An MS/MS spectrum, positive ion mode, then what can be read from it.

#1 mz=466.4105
239.1493(100) C10H23O6+
89.0598(51)
133.0864(45)
190.1229(42)
262.1071(28)
163.1114(22) C11H15O+
280.1183(16)
160.1122(8) C11H14N+
177.1124(8)
188.1074(7)
331.1260(6)
121.0648(6) C8H9O+
Annotation: C25H56NO6+; most likely C25H52O6 as [M+NH4]+. No structure assigned. Elutes at 743 s.
Ranked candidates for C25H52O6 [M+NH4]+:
  CCCCCCCCCCCCCCCOCCOCCOCCOCCOCCO: 30%
  CCCCCCCCCCCCCC(C)OCCOCCOCCOCCOCCO (in silico): 4%
  none of these: 66%

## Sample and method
Source given for the study: 818|Bacteroides thetaiotaomicron
Acquired on: Q Exactive
Sample metadata: time: 0 h; treatment: Buns extract; medium: PSB; extract: C18 SPE, methanol-water (1:1); method: C18 reverse phase, positive mode, Q Exactive
Title: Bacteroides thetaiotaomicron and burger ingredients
